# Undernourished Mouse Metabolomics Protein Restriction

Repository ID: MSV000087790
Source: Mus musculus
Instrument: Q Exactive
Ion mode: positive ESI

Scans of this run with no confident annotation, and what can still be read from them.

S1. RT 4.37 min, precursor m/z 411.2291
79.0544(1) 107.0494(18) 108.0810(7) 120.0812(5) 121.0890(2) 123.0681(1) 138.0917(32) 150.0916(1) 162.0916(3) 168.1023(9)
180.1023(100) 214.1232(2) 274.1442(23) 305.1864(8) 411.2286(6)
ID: Likely formula C24H30N2O4 ([M+H]+, ion C24H31N2O4+). Confidence 0.89.
Peak assignments: 107.0494 C7H7O+; 108.0810 C7H10N+; 120.0812 C8H10N+; 138.0917 C8H12NO+; 168.1023 C9H14NO2+; 180.1023 C10H14NO2+; 274.1442 C16H20NO3+; 305.1864 C17H25N2O3+; 411.2286 precursor

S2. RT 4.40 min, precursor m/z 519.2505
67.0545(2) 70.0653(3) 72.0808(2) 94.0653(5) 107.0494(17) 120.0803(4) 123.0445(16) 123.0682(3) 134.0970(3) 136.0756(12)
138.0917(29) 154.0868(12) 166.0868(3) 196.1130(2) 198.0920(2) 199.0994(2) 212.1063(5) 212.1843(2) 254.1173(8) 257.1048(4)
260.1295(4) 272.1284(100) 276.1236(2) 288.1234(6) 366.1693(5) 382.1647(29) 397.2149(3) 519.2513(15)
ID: Tentative composition C30H35N2O6+. Confidence 0.66.
Peak assignments: 94.0653 C6H8N+; 107.0494 C7H7O+; 123.0445 C7H7O2+; 136.0756 C8H10NO+; 138.0917 C8H12NO+; 154.0868 C8H12NO2+; 254.1173 C16H16NO2+; 272.1284 C16H18NO3+; 288.1234 C16H18NO4+; 366.1693 C22H24NO4+; 382.1647 C22H24NO5+; 519.2513 precursor

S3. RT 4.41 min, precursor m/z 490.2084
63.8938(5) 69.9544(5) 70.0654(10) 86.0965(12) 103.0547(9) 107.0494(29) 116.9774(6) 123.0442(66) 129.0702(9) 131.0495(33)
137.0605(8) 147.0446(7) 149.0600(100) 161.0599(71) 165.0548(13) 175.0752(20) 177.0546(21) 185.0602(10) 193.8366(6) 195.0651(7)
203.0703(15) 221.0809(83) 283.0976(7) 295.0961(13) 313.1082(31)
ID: Tentative formulas, best first: C25H32NO9+, score 0.81. If C25H32NO9+: fragments: 313.1082 C18H17O5+, 295.0961 C18H15O4+, 283.0976 C17H15O4+, 221.0809 C12H13O4+, 203.0703 C12H11O3+, 195.0651 C10H11O4+, 185.0602 C12H9O2+, 177.0546 C10H9O3+, 175.0752 C11H11O2+, 165.0548 C9H9O3+, 161.0599 C10H9O2+, 149.0600 C9H9O2+, 147.0446 C9H7O2+, 137.0605 C8H9O2+, 131.0495 C9H7O+, 129.0702 C10H9+, 123.0442 C7H7O2+, 107.0494 C7H7O+, 103.0547 C8H7+. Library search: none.

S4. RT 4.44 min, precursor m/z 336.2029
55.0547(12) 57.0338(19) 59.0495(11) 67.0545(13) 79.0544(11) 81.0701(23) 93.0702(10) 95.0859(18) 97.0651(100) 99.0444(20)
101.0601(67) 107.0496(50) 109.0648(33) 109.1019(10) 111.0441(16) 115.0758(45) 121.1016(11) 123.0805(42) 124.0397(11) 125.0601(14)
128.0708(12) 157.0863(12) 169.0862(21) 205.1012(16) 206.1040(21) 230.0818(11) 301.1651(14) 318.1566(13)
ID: Likely formula C15H26O7 ([M+NH4]+, ion C15H30NO7+). This scan alone may not settle the call. Confidence 0.83.
Peak assignments: 55.0547 C4H7+; 57.0338 C3H5O+; 59.0495 C3H7O+; 67.0545 C5H7+; 79.0544 C6H7+; 81.0701 C6H9+; 93.0702 C7H9+; 95.0859 C7H11+; 97.0651 C6H9O+; 99.0444 C5H7O2+; 101.0601 C5H9O2+; 107.0496 C7H7O+; 109.0648 C7H9O+; 109.1019 C8H13+; 111.0441 C6H7O2+; 115.0758 C6H11O2+; 121.1016 C9H13+; 123.0805 C8H11O+; 125.0601 C7H9O2+; 157.0863 C8H13O3+; 169.0862 C9H13O3+; 301.1651 C15H25O6+

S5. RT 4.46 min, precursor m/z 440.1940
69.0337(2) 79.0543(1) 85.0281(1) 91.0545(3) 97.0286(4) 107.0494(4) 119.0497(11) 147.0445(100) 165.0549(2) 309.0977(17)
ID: Tentative composition C21H30NO9+. Confidence 0.66.
Peak assignments: 97.0286 C5H5O2+; 107.0494 C7H7O+; 119.0497 C8H7O+; 147.0445 C9H7O2+; 309.0977 C15H17O7+
Structure candidates for C21H26O9 [M+NH4]+, most likely first: O=C(C=Cc1ccc(O)cc1)OC1C(OC2CC=CCC2O)OC(CO)C(O)C1O (10%); none of these (90%)

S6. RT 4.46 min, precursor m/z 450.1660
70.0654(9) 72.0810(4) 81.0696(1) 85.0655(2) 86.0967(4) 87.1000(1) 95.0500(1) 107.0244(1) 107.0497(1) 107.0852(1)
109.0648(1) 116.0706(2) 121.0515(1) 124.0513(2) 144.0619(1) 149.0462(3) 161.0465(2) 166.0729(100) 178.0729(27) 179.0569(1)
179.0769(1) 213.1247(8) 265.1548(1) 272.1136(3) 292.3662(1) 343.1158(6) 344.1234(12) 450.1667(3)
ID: Fragments with one fitting formula: 166.0729 C6H8N5O+, 70.0654 C4H8N+. No formula scored well. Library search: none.

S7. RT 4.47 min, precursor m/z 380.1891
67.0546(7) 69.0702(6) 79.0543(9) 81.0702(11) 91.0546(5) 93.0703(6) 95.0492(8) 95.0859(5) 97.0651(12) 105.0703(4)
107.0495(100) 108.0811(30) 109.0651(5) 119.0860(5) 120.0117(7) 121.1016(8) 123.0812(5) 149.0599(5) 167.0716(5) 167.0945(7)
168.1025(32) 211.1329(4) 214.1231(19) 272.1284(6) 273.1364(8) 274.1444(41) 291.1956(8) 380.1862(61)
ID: Tentative formulas, best first: C20H30NO4S+, score 0.51. If right, neutral C20H29NO4S, [M+H]+. If C20H30NO4S+: fragment formulas: 291.1956 C18H27O3+, 274.1444 C16H20NO3+, 272.1284 C16H18NO3+, 214.1231 C14H16NO+, 211.1329 C12H19O3+, 168.1025 C9H14NO2+, 167.0716 C9H11O3+, 149.0599 C9H9O2+, 123.0812 C8H11O+, 121.1016 C9H13+, 120.0117 C3H6NO2S+, 119.0860 C9H11+, 109.0651 C7H9O+, 108.0811 C7H10N+, 107.0495 C7H7O+, 105.0703 C8H9+, 97.0651 C6H9O+, 95.0859 C7H11+, 95.0492 C6H7O+, 93.0703 C7H9+, 91.0546 C7H7+, 81.0702 C6H9+, 79.0543 C6H7+, 69.0702 C5H9+, 67.0546 C5H7+. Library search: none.

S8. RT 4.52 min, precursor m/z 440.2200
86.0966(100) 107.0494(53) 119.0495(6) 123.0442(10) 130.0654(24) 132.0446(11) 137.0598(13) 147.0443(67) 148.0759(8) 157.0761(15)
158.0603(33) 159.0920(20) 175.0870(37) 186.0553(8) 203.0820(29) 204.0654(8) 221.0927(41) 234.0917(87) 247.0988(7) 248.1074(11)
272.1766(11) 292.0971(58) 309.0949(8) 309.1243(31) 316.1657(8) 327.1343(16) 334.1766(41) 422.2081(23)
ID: Precursor loses H2O to 422.2081. Tentative formulas, best first: C24H30N3O5+, score 0.73. If right, neutral C24H29N3O5, [M+H]+. If C24H30N3O5+: main product ions: 422.2081 C24H28N3O4+, 334.1766 C17H24N3O4+, 327.1343 C18H19N2O4+, 316.1657 C17H22N3O3+, 309.1243 C18H17N2O3+, 292.0971 C18H14NO3+, 272.1766 C16H22N3O+, 248.1074 C17H14NO+, 234.0917 C16H12NO+, 221.0927 C11H13N2O3+, 204.0654 C11H10NO3+, 203.0820 C11H11N2O2+, 186.0553 C11H8NO2+, 175.0870 C10H11N2O+, 159.0920 C10H11N2+, 158.0603 C10H8NO+, 157.0761 C10H9N2+, 148.0759 C9H10NO+, 147.0443 C9H7O2+, 137.0598 C8H9O2+, 132.0446 C8H6NO+, 130.0654 C9H8N+, 123.0442 C7H7O2+, 119.0495 C8H7O+, 107.0494 C7H7O+, 86.0966 C5H12N+. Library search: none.

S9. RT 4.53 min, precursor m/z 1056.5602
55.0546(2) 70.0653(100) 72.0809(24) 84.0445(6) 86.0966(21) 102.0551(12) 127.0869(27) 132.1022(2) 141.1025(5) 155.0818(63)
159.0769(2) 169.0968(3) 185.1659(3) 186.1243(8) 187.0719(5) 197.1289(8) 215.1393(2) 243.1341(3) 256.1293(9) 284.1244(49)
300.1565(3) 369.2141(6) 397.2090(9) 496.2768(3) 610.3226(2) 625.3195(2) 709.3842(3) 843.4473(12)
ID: Tentative composition C46H78N11O17+. Confidence 0.60.
Peak assignments: 70.0653 C4H8N+; 72.0809 C4H10N+; 84.0445 C4H6NO+; 86.0966 C5H12N+; 102.0551 C4H8NO2+; 127.0869 C6H11N2O+; 141.1025 C7H13N2O+; 155.0818 C7H11N2O2+; 186.1243 C8H16N3O2+; 187.0719 C7H11N2O4+; 197.1289 C10H17N2O2+; 256.1293 C11H18N3O4+; 284.1244 C12H18N3O5+

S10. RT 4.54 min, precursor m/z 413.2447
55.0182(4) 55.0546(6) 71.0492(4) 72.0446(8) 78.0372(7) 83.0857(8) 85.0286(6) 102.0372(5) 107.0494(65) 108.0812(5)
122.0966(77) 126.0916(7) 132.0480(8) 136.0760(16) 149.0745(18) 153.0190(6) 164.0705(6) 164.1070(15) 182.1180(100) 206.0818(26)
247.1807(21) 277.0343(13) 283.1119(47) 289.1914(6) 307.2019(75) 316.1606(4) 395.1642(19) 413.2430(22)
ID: Likely formula C24H32N2O4 ([M+H]+, ion C24H33N2O4+). Confidence 0.71.
Peak assignments: 55.0546 C4H7+; 71.0492 C4H7O+; 72.0446 C3H6NO+; 83.0857 C6H11+; 85.0286 C4H5O2+; 107.0494 C7H7O+; 108.0812 C7H10N+; 122.0966 C8H12N+; 126.0916 C7H12NO+; 136.0760 C8H10NO+; 153.0190 C7H5O4+; 164.0705 C9H10NO2+; 164.1070 C10H14NO+; 182.1180 C10H16NO2+; 206.0818 C11H12NO3+; 247.1807 C15H23N2O+; 289.1914 C17H25N2O2+; 307.2019 C17H27N2O3+; 413.2430 precursor

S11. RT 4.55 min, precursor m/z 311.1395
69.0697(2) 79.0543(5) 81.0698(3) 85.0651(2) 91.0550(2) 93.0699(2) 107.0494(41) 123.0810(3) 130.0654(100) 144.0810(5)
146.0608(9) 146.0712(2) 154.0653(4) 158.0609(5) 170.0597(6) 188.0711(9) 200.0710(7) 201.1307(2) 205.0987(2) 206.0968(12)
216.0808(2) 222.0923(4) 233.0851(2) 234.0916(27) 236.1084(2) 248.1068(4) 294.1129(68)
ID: [M+H]+ of C18H18N2O3; a weak lead is O=C(O)C(Cc1c[nH]c2ccccc12)NCc1ccc(O)cc1 or something close to it. Confidence 0.52.
Peak assignments: 79.0543 C6H7+; 107.0494 C7H7O+; 130.0654 C9H8N+; 144.0810 C10H10N+; 146.0608 C9H8NO+; 158.0609 C10H8NO+; 170.0597 C11H8NO+; 188.0711 C11H10NO2+; 200.0710 C12H10NO2+; 206.0968 C15H12N+; 222.0923 C15H12NO+; 234.0916 C16H12NO+; 294.1129 C18H16NO3+
Structure candidates for C18H18N2O3 [M+H]+, most likely first: O=C(O)C(Cc1c[nH]c2ccccc12)NCc1ccc(O)cc1 (31%); none of these (69%)

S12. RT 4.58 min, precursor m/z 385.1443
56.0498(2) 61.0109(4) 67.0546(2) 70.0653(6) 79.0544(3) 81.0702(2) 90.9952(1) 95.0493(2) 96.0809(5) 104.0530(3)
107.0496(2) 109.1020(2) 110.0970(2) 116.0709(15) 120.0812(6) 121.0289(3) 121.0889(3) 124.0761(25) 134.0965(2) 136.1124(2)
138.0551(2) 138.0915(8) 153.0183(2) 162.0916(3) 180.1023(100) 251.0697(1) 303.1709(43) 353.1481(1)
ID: Tentative formulas, best first: C17H25N2O6S+, score 0.55. If right, neutral C17H24N2O6S, [M+H]+. If C17H25N2O6S+: fragments: 303.1709 C17H23N2O3+, 180.1023 C10H14NO2+, 138.0915 C8H12NO+, 124.0761 C7H10NO+, 120.0812 C8H10N+, 116.0709 C5H10NO2+, 96.0809 C6H10N+, 70.0653 C4H8N+, 61.0109 C2H5S+. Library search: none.

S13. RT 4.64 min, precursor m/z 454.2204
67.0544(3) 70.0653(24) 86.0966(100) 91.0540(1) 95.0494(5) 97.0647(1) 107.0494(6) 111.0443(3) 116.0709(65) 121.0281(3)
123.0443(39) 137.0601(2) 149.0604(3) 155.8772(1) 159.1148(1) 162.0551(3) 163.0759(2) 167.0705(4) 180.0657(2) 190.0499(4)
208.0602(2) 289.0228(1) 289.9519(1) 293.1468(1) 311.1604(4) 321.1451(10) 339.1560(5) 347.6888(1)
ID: Fragments with one fitting formula: 123.0443 C7H7O2+, 116.0709 C5H10NO2+, 107.0494 C7H7O+, 86.0966 C5H12N+, 70.0653 C4H8N+. Possible markers: 86.0966 (leucine or isoleucine immonium), 70.0653 (proline immonium). Tentative formulas, best first: C21H32N3O8+, score 0.23. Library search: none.

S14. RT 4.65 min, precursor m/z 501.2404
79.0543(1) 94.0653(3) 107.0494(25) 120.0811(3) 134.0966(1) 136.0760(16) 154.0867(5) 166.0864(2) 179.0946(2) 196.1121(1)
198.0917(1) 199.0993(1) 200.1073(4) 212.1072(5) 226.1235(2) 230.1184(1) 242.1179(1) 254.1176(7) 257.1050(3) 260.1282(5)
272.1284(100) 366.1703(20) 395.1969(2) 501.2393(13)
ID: Tentative composition C30H33N2O5+. Confidence 0.76.
Peak assignments: 107.0494 C7H7O+; 136.0760 C8H10NO+; 154.0867 C8H12NO2+; 212.1072 C14H14NO+; 254.1176 C16H16NO2+; 260.1282 C15H18NO3+; 272.1284 C16H18NO3+; 366.1703 C22H24NO4+; 501.2393 precursor

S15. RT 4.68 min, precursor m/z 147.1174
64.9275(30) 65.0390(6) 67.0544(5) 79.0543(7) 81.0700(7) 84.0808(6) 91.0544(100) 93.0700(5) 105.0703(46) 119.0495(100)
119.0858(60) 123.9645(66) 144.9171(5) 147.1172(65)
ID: Composition C11H15+; not identified further. Confidence 1.00.
Peak assignments: 65.0390 C5H5+; 67.0544 C5H7+; 79.0543 C6H7+; 81.0700 C6H9+; 91.0544 C7H7+; 93.0700 C7H9+; 105.0703 C8H9+; 119.0858 C9H11+; 147.1172 precursor

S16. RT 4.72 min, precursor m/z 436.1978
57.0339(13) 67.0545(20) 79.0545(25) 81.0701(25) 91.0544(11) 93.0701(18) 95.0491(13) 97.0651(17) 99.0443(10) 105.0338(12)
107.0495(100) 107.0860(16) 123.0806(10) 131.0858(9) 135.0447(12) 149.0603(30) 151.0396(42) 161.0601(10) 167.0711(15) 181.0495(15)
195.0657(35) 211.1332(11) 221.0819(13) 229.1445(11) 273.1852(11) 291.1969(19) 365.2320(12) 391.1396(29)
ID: Likely formula C22H26O8 ([M+NH4]+, ion C22H30NO8+). Confidence 0.83.
Peak assignments: 57.0339 C3H5O+; 67.0545 C5H7+; 79.0545 C6H7+; 81.0701 C6H9+; 91.0544 C7H7+; 93.0701 C7H9+; 95.0491 C6H7O+; 97.0651 C6H9O+; 99.0443 C5H7O2+; 105.0338 C7H5O+; 107.0495 C7H7O+; 107.0860 C8H11+; 123.0806 C8H11O+; 131.0858 C10H11+; 135.0447 C8H7O2+; 149.0603 C9H9O2+; 151.0396 C8H7O3+; 161.0601 C10H9O2+; 167.0711 C9H11O3+; 181.0495 C9H9O4+; 195.0657 C10H11O4+; 211.1332 C12H19O3+; 221.0819 C12H13O4+; 229.1445 C12H21O4+; 273.1852 C18H25O2+; 291.1969 C18H27O3+; 391.1396 C20H23O8+

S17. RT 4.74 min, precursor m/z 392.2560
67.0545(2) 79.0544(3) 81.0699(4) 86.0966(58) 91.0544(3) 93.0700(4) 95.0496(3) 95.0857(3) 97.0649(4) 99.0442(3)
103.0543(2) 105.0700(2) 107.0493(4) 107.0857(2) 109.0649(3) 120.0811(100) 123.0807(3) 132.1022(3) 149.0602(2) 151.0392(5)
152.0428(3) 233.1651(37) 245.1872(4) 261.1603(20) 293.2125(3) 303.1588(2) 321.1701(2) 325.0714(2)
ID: [M+H]+ of C21H33N3O4; a weak lead is Phe-Leu-Ile, CCC(C)C(NC(=O)C(CC(C)C)NC(=O)C(N)Cc1ccccc1)C(=O)O or something close to it. Confidence 0.52.
Peak assignments: 86.0966 C5H12N+; 97.0649 C6H9O+; 107.0493 C7H7O+; 120.0811 C8H10N+; 151.0392 C8H7O3+; 233.1651 C14H21N2O+; 261.1603 C15H21N2O2+

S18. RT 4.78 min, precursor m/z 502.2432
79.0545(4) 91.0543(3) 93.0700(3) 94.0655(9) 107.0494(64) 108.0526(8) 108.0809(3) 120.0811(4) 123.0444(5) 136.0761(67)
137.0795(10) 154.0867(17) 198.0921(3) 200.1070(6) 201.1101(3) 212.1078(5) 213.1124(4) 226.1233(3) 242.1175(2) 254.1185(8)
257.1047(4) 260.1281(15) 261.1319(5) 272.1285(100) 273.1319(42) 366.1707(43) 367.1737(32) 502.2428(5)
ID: Tentative composition C30H33N2O5+. The selected precursor is its M+1 isotope peak. Confidence 0.73.

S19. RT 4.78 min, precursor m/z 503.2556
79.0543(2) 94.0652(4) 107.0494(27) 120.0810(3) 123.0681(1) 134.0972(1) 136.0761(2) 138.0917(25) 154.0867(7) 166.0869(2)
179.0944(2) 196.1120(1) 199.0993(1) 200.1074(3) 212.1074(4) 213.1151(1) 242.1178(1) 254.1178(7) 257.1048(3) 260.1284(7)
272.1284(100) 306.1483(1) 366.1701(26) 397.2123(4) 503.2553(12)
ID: Tentative composition C30H35N2O5+. Confidence 0.64.
Peak assignments: 107.0494 C7H7O+; 138.0917 C8H12NO+; 154.0867 C8H12NO2+; 212.1074 C14H14NO+; 254.1178 C16H16NO2+; 260.1284 C15H18NO3+; 272.1284 C16H18NO3+; 366.1701 C22H24NO4+; 503.2553 precursor
